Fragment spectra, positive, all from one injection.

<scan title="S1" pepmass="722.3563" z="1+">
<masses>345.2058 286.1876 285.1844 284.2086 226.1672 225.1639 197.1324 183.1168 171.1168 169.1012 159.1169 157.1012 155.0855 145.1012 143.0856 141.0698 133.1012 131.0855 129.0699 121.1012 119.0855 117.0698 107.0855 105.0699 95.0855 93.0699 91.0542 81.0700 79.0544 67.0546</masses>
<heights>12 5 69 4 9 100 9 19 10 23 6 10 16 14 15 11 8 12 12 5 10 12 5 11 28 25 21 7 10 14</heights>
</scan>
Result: Ranked ion formulas (unconfirmed): C33H56NO16+ (score 0.62, explains 100%). If right, neutral C33H52O16, [M+NH4]+. If C33H56NO16+: peaks explained: 345.2058 C21H29O4+, 285.1844 C19H25O2+, 225.1639 C17H21+, 197.1324 C15H17+, 183.1168 C14H15+, 171.1168 C13H15+, 169.1012 C13H13+, 159.1169 C12H15+, 157.1012 C12H13+, 155.0855 C12H11+, 145.1012 C11H13+, 143.0856 C11H11+, 141.0698 C11H9+, 133.1012 C10H13+, 131.0855 C10H11+, 129.0699 C10H9+, 119.0855 C9H11+, 117.0698 C9H9+, 107.0855 C8H11+, 105.0699 C8H9+, 95.0855 C7H11+, 93.0699 C7H9+, 91.0542 C7H7+, 81.0700 C6H9+, 79.0544 C6H7+, 67.0546 C5H7+. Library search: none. RT 5.8 min.

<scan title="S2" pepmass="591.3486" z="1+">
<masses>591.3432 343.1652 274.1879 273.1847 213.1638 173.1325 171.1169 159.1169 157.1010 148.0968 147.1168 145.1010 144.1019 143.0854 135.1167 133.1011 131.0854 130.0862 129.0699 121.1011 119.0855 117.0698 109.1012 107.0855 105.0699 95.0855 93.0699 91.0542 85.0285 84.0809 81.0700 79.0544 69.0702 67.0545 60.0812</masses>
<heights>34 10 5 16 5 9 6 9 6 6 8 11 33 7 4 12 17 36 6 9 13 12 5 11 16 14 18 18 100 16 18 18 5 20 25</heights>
<assignment>"precursor" "" "" "C18H25O2+" "C16H21+" "C13H17+" "C13H15+" "C12H15+" "C12H13+" "C6H14NO3+" "C11H15+" "C11H13+" "C7H14NO2+" "C11H11+" "C10H15+" "C10H13+" "C10H11+" "C6H12NO2+" "C10H9+" "" "C9H11+" "C9H9+" "C8H13+" "C8H11+" "C8H9+" "C7H11+" "C7H9+" "C7H7+" "C4H5O2+" "C5H10N+" "C6H9+" "C6H7+" "C5H9+" "C5H7+" "C3H10N+"</assignment>
</scan>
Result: Tentative composition C28H51N2O11+. This ion alone may not settle the call. RT 5.8 min.

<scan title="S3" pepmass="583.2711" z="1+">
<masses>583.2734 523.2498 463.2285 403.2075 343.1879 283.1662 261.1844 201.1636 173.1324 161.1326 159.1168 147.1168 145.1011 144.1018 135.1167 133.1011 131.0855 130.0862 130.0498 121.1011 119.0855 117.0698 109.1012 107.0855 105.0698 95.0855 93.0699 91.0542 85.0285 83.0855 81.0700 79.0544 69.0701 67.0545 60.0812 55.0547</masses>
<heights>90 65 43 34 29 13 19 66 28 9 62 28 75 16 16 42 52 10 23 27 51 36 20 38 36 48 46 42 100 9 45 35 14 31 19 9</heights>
<assignment>"precursor" "C25H40NaO10+" "C23H36NaO8+" "C21H32NaO6+" "C19H28NaO4+" "C17H24NaO2+" "C17H25O2+" "C15H21+" "C13H17+" "C12H17+" "C12H15+" "C11H15+" "C11H13+" "" "C10H15+" "C10H13+" "C10H11+" "" "" "" "C9H11+" "C9H9+" "C8H13+" "C8H11+" "C8H9+" "C7H11+" "C7H9+" "C7H7+" "C4H5O2+" "C6H11+" "C6H9+" "C6H7+" "C5H9+" "C5H7+" "" "C4H7+"</assignment>
</scan>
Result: C27H44NaO12+; most likely C27H44O12 as [M+Na]+. No structure assigned. This ion alone may not settle the call. RT 5.8 min.

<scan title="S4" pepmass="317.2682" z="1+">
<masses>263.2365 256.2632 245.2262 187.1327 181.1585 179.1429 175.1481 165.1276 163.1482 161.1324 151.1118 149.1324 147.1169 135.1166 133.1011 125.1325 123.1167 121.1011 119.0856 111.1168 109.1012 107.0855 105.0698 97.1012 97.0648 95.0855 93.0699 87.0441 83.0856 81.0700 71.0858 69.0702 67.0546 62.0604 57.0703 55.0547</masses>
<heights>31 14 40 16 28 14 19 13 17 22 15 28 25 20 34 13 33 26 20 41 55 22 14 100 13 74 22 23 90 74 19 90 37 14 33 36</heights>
<assignment>"C18H31O+" "" "C18H29+" "C10H19O3+" "" "" "" "C11H17O+" "C12H19+" "C12H17+" "C10H15O+" "C11H17+" "C11H15+" "C10H15+" "C10H13+" "C9H17+" "C9H15+" "" "C9H11+" "C8H15+" "C8H13+" "C8H11+" "C8H9+" "C7H13+" "C6H9O+" "C7H11+" "C7H9+" "C4H7O2+" "C6H11+" "C6H9+" "C5H11+" "C5H9+" "C5H7+" "" "C4H9+" "C4H7+"</assignment>
</scan>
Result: [M+H]+ of C18H36O4; probably 9,10-Dihydroxystearic acid, CCCCCCCCC(O)C(O)CCCCCCCC(=O)O or a near isomer. Class: Fatty Acyls. RT 5.8 min.

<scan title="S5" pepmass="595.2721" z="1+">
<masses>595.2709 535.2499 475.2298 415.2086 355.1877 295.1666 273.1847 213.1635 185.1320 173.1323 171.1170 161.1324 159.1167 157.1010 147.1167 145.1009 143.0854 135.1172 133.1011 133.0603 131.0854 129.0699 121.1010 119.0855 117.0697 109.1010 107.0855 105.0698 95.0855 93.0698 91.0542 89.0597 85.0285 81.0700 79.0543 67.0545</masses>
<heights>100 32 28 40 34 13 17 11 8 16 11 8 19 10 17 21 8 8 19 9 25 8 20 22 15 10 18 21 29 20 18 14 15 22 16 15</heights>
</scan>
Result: Mass differences fit C2H4O2 to 535.2499, C6H12O6 to 415.2086. Fragments with one fitting formula: 173.1323 C13H17+, 171.1170 C13H15+, 161.1324 C12H17+, 159.1167 C12H15+, 157.1010 C12H13+, 147.1167 C11H15+, 145.1009 C11H13+, 143.0854 C11H11+, 135.1172 C10H15+, 133.1011 C10H13+, 131.0854 C10H11+, 129.0699 C10H9+, 119.0855 C9H11+, 117.0697 C9H9+, 109.1010 C8H13+, 107.0855 C8H11+, 105.0698 C8H9+, 95.0855 C7H11+, 93.0698 C7H9+, 91.0542 C7H7+, 89.0597 C4H9O2+, 85.0285 C4H5O2+, 81.0700 C6H9+, 79.0543 C6H7+, 67.0545 C5H7+. No formula scored well. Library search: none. RT 5.8 min.

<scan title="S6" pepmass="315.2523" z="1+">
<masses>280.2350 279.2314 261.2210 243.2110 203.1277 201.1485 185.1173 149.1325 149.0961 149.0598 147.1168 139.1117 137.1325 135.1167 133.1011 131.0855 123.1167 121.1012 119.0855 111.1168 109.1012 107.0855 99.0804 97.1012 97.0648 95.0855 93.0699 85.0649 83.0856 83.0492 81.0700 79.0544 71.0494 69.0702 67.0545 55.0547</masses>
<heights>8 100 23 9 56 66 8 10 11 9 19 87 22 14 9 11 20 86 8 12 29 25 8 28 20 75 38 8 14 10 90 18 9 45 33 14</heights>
<assignment>"" "C18H31O2+" "C18H29O+" "C18H27+" "C10H19O4+" "C11H21O3+" "C10H17O3+" "C11H17+" "C10H13O+" "" "C11H15+" "C9H15O+" "C10H17+" "C10H15+" "C10H13+" "C10H11+" "C9H15+" "" "C9H11+" "C8H15+" "C8H13+" "C8H11+" "C6H11O+" "C7H13+" "C6H9O+" "C7H11+" "C7H9+" "C5H9O+" "C6H11+" "C5H7O+" "C6H9+" "C6H7+" "C4H7O+" "C5H9+" "C5H7+" "C4H7+"</assignment>
</scan>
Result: Probably FA 18:1;O2, C18H34O4, as [M+H]+. RT 5.8 min.

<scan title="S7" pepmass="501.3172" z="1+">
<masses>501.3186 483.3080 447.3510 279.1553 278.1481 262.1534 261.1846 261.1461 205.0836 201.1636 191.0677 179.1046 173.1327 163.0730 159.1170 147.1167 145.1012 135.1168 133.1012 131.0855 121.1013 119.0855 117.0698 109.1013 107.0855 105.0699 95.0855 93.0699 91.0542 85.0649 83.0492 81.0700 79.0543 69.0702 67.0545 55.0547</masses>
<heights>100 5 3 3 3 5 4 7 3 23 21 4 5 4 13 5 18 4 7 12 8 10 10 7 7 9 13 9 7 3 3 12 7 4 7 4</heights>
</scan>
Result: Mass differences fit H2O to 483.3080. Fragments with one fitting formula: 173.1327 C13H17+, 159.1170 C12H15+, 147.1167 C11H15+, 145.1012 C11H13+, 135.1168 C10H15+, 133.1012 C10H13+, 131.0855 C10H11+, 119.0855 C9H11+, 117.0698 C9H9+, 109.1013 C8H13+, 107.0855 C8H11+, 105.0699 C8H9+, 95.0855 C7H11+, 93.0699 C7H9+, 91.0542 C7H7+, 81.0700 C6H9+, 79.0543 C6H7+, 69.0702 C5H9+, 67.0545 C5H7+, 55.0547 C4H7+. Ranked ion formulas (unconfirmed): C28H46NaO6+ (score 0.47, explains 100%). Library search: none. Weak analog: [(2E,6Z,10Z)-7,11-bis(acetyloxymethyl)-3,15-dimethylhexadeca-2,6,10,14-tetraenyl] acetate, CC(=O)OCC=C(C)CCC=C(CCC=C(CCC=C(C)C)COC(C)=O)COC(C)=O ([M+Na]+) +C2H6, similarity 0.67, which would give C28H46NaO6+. RT 5.8 min.

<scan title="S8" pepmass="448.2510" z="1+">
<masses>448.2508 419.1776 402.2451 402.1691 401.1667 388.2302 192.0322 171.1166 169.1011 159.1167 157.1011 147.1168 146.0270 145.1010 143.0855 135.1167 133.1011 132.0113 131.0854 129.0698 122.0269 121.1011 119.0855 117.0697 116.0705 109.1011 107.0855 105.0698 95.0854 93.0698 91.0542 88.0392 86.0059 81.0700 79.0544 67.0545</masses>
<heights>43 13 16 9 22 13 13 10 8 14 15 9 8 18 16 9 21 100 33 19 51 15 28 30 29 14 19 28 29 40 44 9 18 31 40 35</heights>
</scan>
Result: Mass differences fit CH2O2 to 402.2451, C2H4O2 to 388.2302. Ranked ion formulas (unconfirmed): C25H38NO4S+ (score 0.83, explains 96%). If right, neutral C25H37NO4S, [M+H]+. If C25H38NO4S+: assigned ions: 402.2451 C24H36NO2S+, 388.2302 C23H34NO2S+, 192.0322 C6H10NO4S+, 171.1166 C13H15+, 169.1011 C13H13+, 159.1167 C12H15+, 157.1011 C12H13+, 147.1168 C11H15+, 146.0270 C5H8NO2S+, 145.1010 C11H13+, 143.0855 C11H11+, 135.1167 C10H15+, 133.1011 C10H13+, 132.0113 C4H6NO2S+, 131.0854 C10H11+, 129.0698 C10H9+, 122.0269 C3H8NO2S+, 119.0855 C9H11+, 117.0697 C9H9+, 116.0705 C5H10NO2+, 109.1011 C8H13+, 107.0855 C8H11+, 105.0698 C8H9+, 95.0854 C7H11+, 93.0698 C7H9+, 91.0542 C7H7+, 88.0392 C3H6NO2+, 86.0059 C3H4NS+, 81.0700 C6H9+, 79.0544 C6H7+, 67.0545 C5H7+. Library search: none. RT 5.8 min.

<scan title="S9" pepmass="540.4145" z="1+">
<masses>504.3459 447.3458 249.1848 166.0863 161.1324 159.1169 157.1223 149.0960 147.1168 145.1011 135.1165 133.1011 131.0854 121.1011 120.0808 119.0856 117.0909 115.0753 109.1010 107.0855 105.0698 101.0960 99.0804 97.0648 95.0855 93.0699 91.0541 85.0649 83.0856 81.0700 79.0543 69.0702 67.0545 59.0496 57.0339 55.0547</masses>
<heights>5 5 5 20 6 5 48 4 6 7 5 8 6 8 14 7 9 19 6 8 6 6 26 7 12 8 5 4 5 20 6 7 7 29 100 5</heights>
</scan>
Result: Fragments with one fitting formula: 161.1324 C12H17+, 159.1169 C12H15+, 147.1168 C11H15+, 145.1011 C11H13+, 135.1165 C10H15+, 133.1011 C10H13+, 131.0854 C10H11+, 120.0808 C8H10N+, 119.0856 C9H11+, 109.1010 C8H13+, 107.0855 C8H11+, 105.0698 C8H9+, 95.0855 C7H11+, 93.0699 C7H9+, 83.0856 C6H11+, 81.0700 C6H9+, 79.0543 C6H7+, 69.0702 C5H9+, 67.0545 C5H7+, 59.0496 C3H7O+, 57.0339 C3H5O+. Ranked ion formulas (unconfirmed): C33H54N3O3+ (score 0.18, explains 100%). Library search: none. RT 5.9 min.

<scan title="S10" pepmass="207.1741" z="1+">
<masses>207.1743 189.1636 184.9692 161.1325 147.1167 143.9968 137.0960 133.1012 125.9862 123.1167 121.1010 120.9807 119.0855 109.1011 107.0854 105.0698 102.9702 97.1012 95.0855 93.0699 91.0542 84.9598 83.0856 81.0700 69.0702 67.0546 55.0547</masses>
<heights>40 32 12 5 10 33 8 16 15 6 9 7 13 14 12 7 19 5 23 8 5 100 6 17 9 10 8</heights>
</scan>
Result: Ion formula C14H23O+; adduct and structure open. RT 5.9 min.

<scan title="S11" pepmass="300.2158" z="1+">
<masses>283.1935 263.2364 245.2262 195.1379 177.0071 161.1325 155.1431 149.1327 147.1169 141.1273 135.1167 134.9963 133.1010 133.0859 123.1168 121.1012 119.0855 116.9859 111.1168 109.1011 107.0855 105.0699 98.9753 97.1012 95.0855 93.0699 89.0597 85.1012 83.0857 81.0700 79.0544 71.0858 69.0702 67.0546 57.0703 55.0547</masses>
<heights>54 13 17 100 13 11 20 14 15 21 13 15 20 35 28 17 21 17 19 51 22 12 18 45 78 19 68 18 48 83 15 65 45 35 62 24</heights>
<assignment>"" "" "" "C12H19O2+" "" "C12H17+" "C10H19O+" "C11H17+" "C11H15+" "C9H17O+" "C10H15+" "" "C10H13+" "" "C9H15+" "" "C9H11+" "" "C8H15+" "C8H13+" "C8H11+" "C8H9+" "" "C7H13+" "C7H11+" "C7H9+" "" "C6H13+" "C6H11+" "C6H9+" "C6H7+" "C5H11+" "C5H9+" "C5H7+" "C4H9+" "C4H7+"</assignment>
</scan>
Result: C16H30NO4+; most likely C16H26O4 as [M+NH4]+. No structure assigned. RT 5.9 min.

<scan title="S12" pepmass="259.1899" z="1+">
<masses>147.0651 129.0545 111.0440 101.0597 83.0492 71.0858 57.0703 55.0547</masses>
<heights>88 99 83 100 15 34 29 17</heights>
<assignment>"C6H11O4+" "C6H9O3+" "C6H7O2+" "C5H9O2+" "C5H7O+" "C5H11+" "C4H9+" "C4H7+"</assignment>
</scan>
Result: [M+H]+ of C14H26O4; probably Mono(2-ethylhexyl) adipate, CCCCC(CC)COC(=O)CCCCC(=O)O or a near isomer. Class: Fatty Acyls. RT 5.9 min.
Chance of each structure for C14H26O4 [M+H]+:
  Mono(2-ethylhexyl) adipate, CCCCC(CC)COC(=O)CCCCC(=O)O, p=0.40
  Diisobutyl adipate, CC(C)COC(=O)CCCCC(=O)OCC(C)C, p=0.04
  none of these, p=0.56

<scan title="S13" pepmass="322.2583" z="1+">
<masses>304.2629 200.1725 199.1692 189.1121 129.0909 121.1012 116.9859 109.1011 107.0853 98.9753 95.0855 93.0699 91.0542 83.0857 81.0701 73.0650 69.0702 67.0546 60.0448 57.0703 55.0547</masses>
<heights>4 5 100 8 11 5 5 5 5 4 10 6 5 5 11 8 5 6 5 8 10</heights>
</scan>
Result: Tentative composition C16H36NO5+. This ion alone may not settle the call. Much of the strong signal is not assigned to this ion. RT 5.9 min.

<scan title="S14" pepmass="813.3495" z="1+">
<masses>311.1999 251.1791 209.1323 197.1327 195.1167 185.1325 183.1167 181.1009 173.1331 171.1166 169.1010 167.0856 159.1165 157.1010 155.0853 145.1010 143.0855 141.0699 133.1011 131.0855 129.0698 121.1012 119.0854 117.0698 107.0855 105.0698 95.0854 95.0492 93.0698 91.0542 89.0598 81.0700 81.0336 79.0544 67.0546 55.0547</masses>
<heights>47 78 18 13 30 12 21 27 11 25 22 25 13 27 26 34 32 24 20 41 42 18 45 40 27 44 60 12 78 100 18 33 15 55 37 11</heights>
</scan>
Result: Fragments with one fitting formula: 173.1331 C13H17+, 171.1166 C13H15+, 169.1010 C13H13+, 159.1165 C12H15+, 157.1010 C12H13+, 155.0853 C12H11+, 145.1010 C11H13+, 143.0855 C11H11+, 141.0699 C11H9+, 133.1011 C10H13+, 131.0855 C10H11+, 129.0698 C10H9+, 119.0854 C9H11+, 117.0698 C9H9+, 107.0855 C8H11+, 105.0698 C8H9+, 95.0854 C7H11+, 93.0698 C7H9+, 91.0542 C7H7+, 89.0598 C4H9O2+, 81.0700 C6H9+, 81.0336 C5H5O+, 79.0544 C6H7+, 67.0546 C5H7+, 55.0547 C4H7+. No formula scored well. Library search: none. RT 5.9 min.

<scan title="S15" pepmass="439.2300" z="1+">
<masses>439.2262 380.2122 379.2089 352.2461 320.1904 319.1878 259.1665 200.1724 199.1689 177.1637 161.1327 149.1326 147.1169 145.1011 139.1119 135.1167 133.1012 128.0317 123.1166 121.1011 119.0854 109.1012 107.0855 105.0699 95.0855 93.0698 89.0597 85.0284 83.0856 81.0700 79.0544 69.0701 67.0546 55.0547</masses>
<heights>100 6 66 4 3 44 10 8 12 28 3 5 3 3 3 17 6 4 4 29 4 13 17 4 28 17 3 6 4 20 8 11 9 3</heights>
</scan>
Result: Mass differences fit C2H4O2 to 379.2089, C6H12O6 to 259.1665. Fragments with one fitting formula: 149.1326 C11H17+, 135.1167 C10H15+, 133.1012 C10H13+, 123.1166 C9H15+, 119.0854 C9H11+, 109.1012 C8H13+, 107.0855 C8H11+, 105.0699 C8H9+, 95.0855 C7H11+, 93.0698 C7H9+, 89.0597 C4H9O2+, 85.0284 C4H5O2+, 83.0856 C6H11+, 81.0700 C6H9+, 79.0544 C6H7+, 69.0701 C5H9+, 67.0546 C5H7+. Ranked ion formulas (unconfirmed): C21H36NaO8+ (score 0.17, explains 93%). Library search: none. RT 5.9 min.

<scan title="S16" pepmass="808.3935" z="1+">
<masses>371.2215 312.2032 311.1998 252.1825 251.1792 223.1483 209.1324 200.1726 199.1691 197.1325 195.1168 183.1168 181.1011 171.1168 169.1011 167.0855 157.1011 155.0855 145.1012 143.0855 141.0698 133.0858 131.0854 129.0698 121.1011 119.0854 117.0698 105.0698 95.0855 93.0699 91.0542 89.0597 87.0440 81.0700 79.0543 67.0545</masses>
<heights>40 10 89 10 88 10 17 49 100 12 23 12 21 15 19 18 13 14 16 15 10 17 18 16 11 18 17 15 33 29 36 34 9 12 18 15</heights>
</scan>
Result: Fragments with one fitting formula: 171.1168 C13H15+, 169.1011 C13H13+, 157.1011 C12H13+, 155.0855 C12H11+, 145.1012 C11H13+, 143.0855 C11H11+, 141.0698 C11H9+, 131.0854 C10H11+, 129.0698 C10H9+, 119.0854 C9H11+, 117.0698 C9H9+, 105.0698 C8H9+, 95.0855 C7H11+, 93.0699 C7H9+, 91.0542 C7H7+, 89.0597 C4H9O2+, 87.0440 C4H7O2+, 81.0700 C6H9+, 79.0543 C6H7+, 67.0545 C5H7+. No formula scored well. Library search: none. RT 5.9 min.

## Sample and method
Source: Homo sapiens
Acquired on: Q Exactive
Study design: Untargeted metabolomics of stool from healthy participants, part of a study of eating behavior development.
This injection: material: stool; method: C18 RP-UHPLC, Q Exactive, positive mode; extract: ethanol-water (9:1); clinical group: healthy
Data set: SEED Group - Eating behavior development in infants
Keywords: Metabolomics
